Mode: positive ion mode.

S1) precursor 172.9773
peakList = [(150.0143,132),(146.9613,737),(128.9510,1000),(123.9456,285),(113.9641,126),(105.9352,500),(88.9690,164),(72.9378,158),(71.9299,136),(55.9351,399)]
Likely inorganic or metal-containing ion. (p = 0.80). RT = 7.4 min

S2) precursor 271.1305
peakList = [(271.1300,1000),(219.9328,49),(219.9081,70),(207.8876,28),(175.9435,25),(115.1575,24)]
Best ion formula, uncertain: C15H20NaO3+. RT = 7.5 min

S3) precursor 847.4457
peakList = [(847.4446,1000,"C43H68NaO15+ precursor"),(617.3314,205),(599.3206,180),(505.2410,226,"C25H38NaO9+"),(325.1259,336,"C14H22NaO7+"),(271.1154,64,"C11H20NaO6+"),(201.0735,123,"C7H14NaO5+"),(183.0628,97,"C7H12NaO4+"),(169.0471,92,"C6H10NaO4+"),(165.0528,103,"C7H10NaO3+")]
Tentatively CCC1C=C(C)C(O)CC=CC=C(COC2OC(C)C(O)C(O)C2OC)C(=O)OC(C(C)O)CC=C(C)C=C(C)C1OC1OC(C)(C)C(OC(=O)C(C)C)C(O)C1O or a related isomer (C43H68O15, [M+Na]+). Likely class: Organooxygen compounds. (p = 0.55). RT = 7.5 min.
Possible structures for C43H68O15 [M+Na]+ (probability): CCC1C=C(C)C(O)CC=CC=C(COC2OC(C)C(O)C(O)C2OC)C(=O)OC(C(C)O)CC=C(C)C=C(C)C1OC1OC(C)(C)C(OC(=O)C(C)C)C(O)C1O, p=0.55; something else, p=0.45

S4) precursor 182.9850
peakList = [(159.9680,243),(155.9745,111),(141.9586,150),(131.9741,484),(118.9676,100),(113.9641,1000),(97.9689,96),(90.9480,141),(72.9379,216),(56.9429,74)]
Likely inorganic or metal-containing ion. (p = 0.80). RT = 7.5 min

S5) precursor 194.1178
peakList = [(194.1177,1000,"C11H16NO2+ precursor"),(176.1524,45),(170.9733,101),(141.9703,96),(135.0442,829,"C8H7O2+ (loss of C3H9N)"),(58.0659,264,"C3H8N+")]
Tentatively (4-carboxyphenyl)methyl-trimethylazanium, C[N+](C)(C)Cc1ccc(C(=O)O)cc1 (C11H16NO2, [M]+). (p = 0.56). RT = 7.6 min.
Possible structures for C11H16NO2 [M]+ (probability): (4-carboxyphenyl)methyl-trimethylazanium, C[N+](C)(C)Cc1ccc(C(=O)O)cc1, p=0.56; (3-carboxyphenyl)methyl-trimethylazanium, C[N+](C)(C)Cc1cccc(C(=O)O)c1, p=0.06; something else, p=0.38

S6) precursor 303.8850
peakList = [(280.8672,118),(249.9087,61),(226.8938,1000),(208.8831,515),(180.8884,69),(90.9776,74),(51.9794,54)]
Likely inorganic or metal-containing ion. (p = 0.80). RT = 7.6 min

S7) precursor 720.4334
peakList = [(402.2387,156,"C22H32N3O4+"),(289.1546,297,"C16H21N2O3+"),(261.1598,434,"C15H21N2O2+"),(154.1228,50,"C9H16NO+"),(120.0811,76,"C8H10N+"),(100.0761,1000,"C5H10NO+"),(86.0970,107,"C5H12N+")]
Likely Carfilzomib, CC(C)CC(NC(=O)C(CCc1ccccc1)NC(=O)CN1CCOCC1)C(=O)NC(Cc1ccccc1)C(=O)NC(CC(C)C)C(=O)C1(C)CO1 or a close isomer (C40H57N5O7, [M+H]+). Likely class: Polypeptides. (p = 0.80). RT = 7.6 min.
Possible structures for C40H57N5O7 [M+H]+ (probability): Carfilzomib, CC(C)CC(NC(=O)C(CCc1ccccc1)NC(=O)CN1CCOCC1)C(=O)NC(Cc1ccccc1)C(=O)NC(CC(C)C)C(=O)C1(C)CO1, p=0.80; something else, p=0.20

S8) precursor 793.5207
peakList = [(402.2359,229,"C17H32N5O6+"),(303.3378,136),(289.1547,356,"C16H21N2O3+"),(261.1595,543,"C15H21N2O2+"),(207.1973,57),(155.1066,48,"C9H15O2+"),(154.1212,60),(120.0811,105,"C8H10N+"),(100.0761,1000,"C5H10NO+"),(86.0966,104,"C5H12N+")]
Best ion formula, uncertain: C44H69N6O7+. Likely class: Carboxylic acids and derivatives. (p = 0.88). RT = 7.6 min

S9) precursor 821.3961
peakList = [(397.1508,234),(380.1244,77,"C20H18N3O5+"),(101.1078,468,"C5H13N2+"),(100.0763,69,"C5H10NO+"),(99.0921,584,"C5H11N2+"),(98.0843,1000),(97.0765,727,"C5H9N2+"),(85.0766,73,"C4H9N2+"),(70.0658,371,"C4H8N+"),(58.0659,156,"C3H8N+")]
Tentatively COC1C=COC2(C)Oc3c(C)c(O)c4c(c3C2=O)C(=O)C(C=NN2CCN(C)CC2)=C(NC(=O)C(C)=CC=CC(C)C(O)C(C)C(O)C(C)C(OC(C)=O)C1C)C4=O (C43H56N4O12, [M+H]+). Likely class: Naphthofurans. (p = 0.65). RT = 7.6 min.
Possible structures for C43H56N4O12 [M+H]+ (probability): COC1C=COC2(C)Oc3c(C)c(O)c4c(c3C2=O)C(=O)C(C=NN2CCN(C)CC2)=C(NC(=O)C(C)=CC=CC(C)C(O)C(C)C(O)C(C)C(OC(C)=O)C1C)C4=O, p=0.65; something else, p=0.35

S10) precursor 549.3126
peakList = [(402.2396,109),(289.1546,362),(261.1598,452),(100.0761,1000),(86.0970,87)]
Low-mass fragments fit 100.0761 C5H10NO+, 86.0970 C5H12N+. No formula scored well. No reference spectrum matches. RT = 7.6 min

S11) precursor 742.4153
peakList = [(742.4144,1000,"C40H57N5NaO7+ precursor"),(724.4042,162,"C40H55N5NaO6+ (loss of H2O)"),(588.3156,210,"C31H43N5NaO5+"),(571.2893,52,"C31H40N4NaO5+"),(543.2941,362,"C30H40N4NaO4+"),(423.2365,36),(396.2257,101),(328.1631,55),(311.1361,35),(100.0761,69,"C5H10NO+")]
Likely Carfilzomib, CC(C)CC(NC(=O)C(CCc1ccccc1)NC(=O)CN1CCOCC1)C(=O)NC(Cc1ccccc1)C(=O)NC(CC(C)C)C(=O)C1(C)CO1 or a close isomer (C40H57N5O7, [M+Na]+). Likely class: Polypeptides. (p = 0.75). RT = 7.6 min.
Possible structures for C40H57N5O7 [M+Na]+ (probability): Carfilzomib, CC(C)CC(NC(=O)C(CCc1ccccc1)NC(=O)CN1CCOCC1)C(=O)NC(Cc1ccccc1)C(=O)NC(CC(C)C)C(=O)C1(C)CO1, p=0.75; something else, p=0.25

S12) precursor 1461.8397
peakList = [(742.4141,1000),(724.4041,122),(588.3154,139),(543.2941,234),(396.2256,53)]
Best ion formula, uncertain: C80H114N10NaO14+. Much of the strong signal is not assigned to this ion. RT = 7.6 min

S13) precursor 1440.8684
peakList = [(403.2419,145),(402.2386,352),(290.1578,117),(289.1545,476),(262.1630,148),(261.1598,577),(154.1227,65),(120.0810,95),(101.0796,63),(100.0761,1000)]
The ion is C80H115N10O14+. What was isolated is the M+1 isotope of that ion. (p = 0.95). RT = 7.6 min

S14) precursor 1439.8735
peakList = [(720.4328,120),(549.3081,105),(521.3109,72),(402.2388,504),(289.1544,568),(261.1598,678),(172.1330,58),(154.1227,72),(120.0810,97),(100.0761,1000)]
Low-mass fragments fit 154.1227 C9H16NO+, 120.0810 C8H10N+, 100.0761 C5H10NO+. No formula scored well. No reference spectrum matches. RT = 7.6 min

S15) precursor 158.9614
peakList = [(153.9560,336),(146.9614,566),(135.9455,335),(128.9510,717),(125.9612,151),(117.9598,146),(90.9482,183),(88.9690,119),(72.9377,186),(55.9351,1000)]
Likely inorganic or metal-containing ion. (p = 0.80). RT = 7.6 min

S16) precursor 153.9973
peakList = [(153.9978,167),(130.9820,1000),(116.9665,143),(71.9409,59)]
Likely inorganic or metal-containing ion. (p = 0.80). RT = 7.6 min

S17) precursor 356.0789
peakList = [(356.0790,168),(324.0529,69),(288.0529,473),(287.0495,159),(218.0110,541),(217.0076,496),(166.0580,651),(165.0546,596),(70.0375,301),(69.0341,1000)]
Likely metal adduct ion. (p = 0.51). RT = 7.7 min

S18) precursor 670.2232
peakList = [(424.0653,954,"C21H19BrN3O2+"),(327.0125,1000,"C16H12BrN2O+"),(317.0282,446,"C15H14BrN2O+"),(300.0255,352),(299.0178,766,"C15H12BrN2+"),(291.1703,778,"C16H23N2O3+"),(248.0942,292,"C14H10N5+"),(209.1282,271,"C11H17N2O2+"),(181.1336,381,"C10H17N2O+"),(70.0658,768,"C4H8N+")]
Tentatively CC(C)CC1C(=O)N2CCCC2C2(O)OC(NC(=O)C3(O)C=C4c5cccc6[nH]c(Br)c(c56)CC4N(C)C3)(C(C)C)C(=O)N12 or a related isomer (C32H40BrN5O6, [M+H]+). Likely class: Ergoline and derivatives. (p = 0.52). RT = 7.7 min.
Possible structures for C32H40BrN5O6 [M+H]+ (probability): CC(C)CC1C(=O)N2CCCC2C2(O)OC(NC(=O)C3(O)C=C4c5cccc6[nH]c(Br)c(c56)CC4N(C)C3)(C(C)C)C(=O)N12, p=0.26; CCC(C)C1C(=O)N2CCCC2C2(O)OC(NC(=O)C3(O)C=C4c5cccc6[nH]c(Br)c(c56)CC4N(C)C3)(C(C)C)C(=O)N12 (in silico), p=0.06; something else, p=0.68

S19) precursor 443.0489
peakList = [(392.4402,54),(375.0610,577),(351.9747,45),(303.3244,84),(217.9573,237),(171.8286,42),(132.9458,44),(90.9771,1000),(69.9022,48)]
Likely inorganic or metal-containing ion. (p = 0.65). RT = 7.7 min

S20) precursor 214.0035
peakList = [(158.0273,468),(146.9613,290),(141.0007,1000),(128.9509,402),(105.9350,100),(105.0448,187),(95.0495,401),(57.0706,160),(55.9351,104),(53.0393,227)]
Likely inorganic or metal-containing ion. This scan alone may not settle the call. (p = 0.78). RT = 7.7 min

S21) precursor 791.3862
peakList = [(163.1118,776,"C11H15O+"),(151.0754,1000,"C9H11O2+"),(145.1012,358,"C11H13+"),(135.0806,310,"C9H11O+"),(123.0807,842,"C8H11O+"),(109.0651,370,"C7H9O+"),(107.0859,633,"C8H11+"),(101.1078,313,"C5H13N2+"),(95.0860,957,"C7H11+"),(95.0497,314,"C6H7O+")]
Tentatively COC1C=COC2(C)Oc3c(C)c(O)c4c(O)c(c5c(c4c3C2=O)=NC2(CCNCC2)N=5)NC(=O)C(C)=CC=CC(C)C(O)C(C)C(O)C(C)C(OC(C)=O)C1C or a related isomer (C42H54N4O11, [M+H]+). (p = 0.52). RT = 7.7 min

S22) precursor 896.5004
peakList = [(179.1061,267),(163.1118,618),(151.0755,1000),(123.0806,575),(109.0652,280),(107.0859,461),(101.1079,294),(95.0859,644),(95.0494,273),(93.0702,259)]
Low-mass fragments fit 163.1118 C11H15O+, 123.0806 C8H11O+, 109.0652 C7H9O+, 107.0859 C8H11+, 101.1079 C5H13N2+, 95.0859 C7H11+, 95.0494 C6H7O+, 93.0702 C7H9+. No formula scored well. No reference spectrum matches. RT = 7.7 min

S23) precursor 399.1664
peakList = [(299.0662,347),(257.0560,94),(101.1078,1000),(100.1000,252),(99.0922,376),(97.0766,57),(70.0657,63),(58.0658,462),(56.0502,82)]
Low-mass fragments fit 101.1078 C5H13N2+, 99.0922 C5H11N2+, 97.0766 C5H9N2+, 70.0657 C4H8N+, 58.0658 C3H8N+, 56.0502 C3H6N+. No formula scored well. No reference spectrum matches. RT = 7.7 min

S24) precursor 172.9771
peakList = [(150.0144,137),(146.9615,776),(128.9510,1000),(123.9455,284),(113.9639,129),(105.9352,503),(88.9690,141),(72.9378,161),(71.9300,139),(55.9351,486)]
Likely inorganic or metal-containing ion. (p = 0.80). RT = 7.7 min

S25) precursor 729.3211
peakList = [(729.3231,1000,"C36H46N6NaO9+ precursor"),(618.2544,198,"C30H37N5NaO8+"),(572.2480,176,"C29H35N5NaO6+"),(547.2174,55),(529.2069,64),(462.1596,102,"C18H25N5NaO8+"),(405.2103,167),(391.2834,53),(294.1421,82),(101.1077,53,"C5H13N2+")]
Best ion formula, uncertain: C36H46N6NaO9+. (p = 0.69). RT = 7.7 min.
Possible structures for C36H46N6O9 [M+Na]+ (probability): CC1CC2C(=O)OCC(NC(=O)C(Cc3ccccc3)NC(=O)Cc3ccco3)C(=O)N3CCCC3C(=O)N(C)C(C)C(=O)NC(C)C(=O)N2C1 (in silico), p=0.12; CC1CC2C(=O)OCC(NC(=O)C(Cc3ccccc3)NC(=O)C=CC=CC=O)C(=O)N3CCCC3C(=O)N(C)C(C)C(=O)NC(C)C(=O)N2C1 (in silico), p=0.04; something else, p=0.84

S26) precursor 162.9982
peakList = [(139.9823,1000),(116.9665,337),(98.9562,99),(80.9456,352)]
Likely inorganic or metal-containing ion. (p = 0.80). RT = 7.7 min

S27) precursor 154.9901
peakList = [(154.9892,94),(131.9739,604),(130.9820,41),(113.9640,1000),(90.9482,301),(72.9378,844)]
Likely inorganic or metal-containing ion. (p = 0.80). RT = 7.7 min

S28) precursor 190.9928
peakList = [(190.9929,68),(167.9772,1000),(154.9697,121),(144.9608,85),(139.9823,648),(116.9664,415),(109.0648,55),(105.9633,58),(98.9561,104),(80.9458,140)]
Likely inorganic or metal-containing ion. (p = 0.80). RT = 7.8 min

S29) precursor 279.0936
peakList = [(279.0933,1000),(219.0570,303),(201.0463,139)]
Tentatively Triphenylphosphine oxide, O=P(c1ccccc1)(c1ccccc1)c1ccccc1 (C18H15OP, [M+H]+). RT = 7.8 min

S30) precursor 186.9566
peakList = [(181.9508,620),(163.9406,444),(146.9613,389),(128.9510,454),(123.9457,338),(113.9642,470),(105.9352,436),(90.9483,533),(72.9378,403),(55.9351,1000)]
Likely inorganic or metal-containing ion. (p = 0.80). RT = 7.8 min

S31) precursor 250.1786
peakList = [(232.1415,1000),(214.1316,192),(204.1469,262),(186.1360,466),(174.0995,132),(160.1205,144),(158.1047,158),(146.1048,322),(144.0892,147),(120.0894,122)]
Best ion formula, uncertain: C13H25NNaO2+. This ion alone may not settle the call. RT = 7.8 min

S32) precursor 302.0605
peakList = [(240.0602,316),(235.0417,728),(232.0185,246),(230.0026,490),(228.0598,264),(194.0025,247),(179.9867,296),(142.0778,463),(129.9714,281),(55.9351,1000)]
Likely iron adduct ion: FeC15H18O3+. (p = 0.80). RT = 7.8 min

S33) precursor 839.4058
peakList = [(807.3770,64),(398.1588,267),(300.0740,108,"C15H12N2O5+•"),(101.1077,209,"C5H13N2+"),(100.0999,73),(99.0921,694,"C5H11N2+"),(98.0843,1000),(97.0765,476,"C5H9N2+"),(83.0610,59,"C4H7N2+"),(70.0657,174,"C4H8N+")]
Tentatively COC1C=COC2(C)Oc3c(C)c(O)c4c(O)c(c(C=NN5CCN(C)CC5)c(O)c4c3C2=O)NC(=O)C(CO)=CC=CC(C)C(O)C(C)C(O)C(C)C(OC(C)=O)C1C or a related isomer (C43H58N4O13, [M+H]+). Likely class: Naphthofurans. (p = 0.52). RT = 8.0 min

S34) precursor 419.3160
peakList = [(303.3267,61),(217.8411,77),(149.0236,939,"C8H5O3+"),(108.9760,59),(97.0762,61),(85.1017,465,"C6H13+"),(71.0862,1000,"C5H11+"),(66.9733,54),(57.0706,499,"C4H9+")]
C26H43O4+; most likely C26H42O4 as [M+H]+. No structure assigned. Likely class: Benzene and substituted derivatives. (p = 0.97). RT = 8.0 min.
Possible structures for C26H42O4 [M+H]+ (probability): Diisononyl phthalate, CC(C)CCCCCCOC(=O)c1ccccc1C(=O)OCCCCCCC(C)C, p=0.30; Bis(3,5,5-trimethylhexyl) phthalate, CC(CCOC(=O)c1ccccc1C(=O)OCCC(C)CC(C)(C)C)CC(C)(C)C, p=0.05; bis(2,4-dimethylheptyl) benzene-1,2-dicarboxylate, CCCC(C)CC(C)COC(=O)c1ccccc1C(=O)OCC(C)CC(C)CCC, p=0.03; something else, p=0.62

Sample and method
Instrument: Q Exactive HF
Preparation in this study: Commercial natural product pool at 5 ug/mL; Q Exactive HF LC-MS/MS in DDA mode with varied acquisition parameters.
Material: commercial natural products pool
Dose: 5 ug/mL
Method: DDA, MS2 resolution 15K
Title: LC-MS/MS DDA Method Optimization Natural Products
Tags: Natural compounds, Parameters, DDA
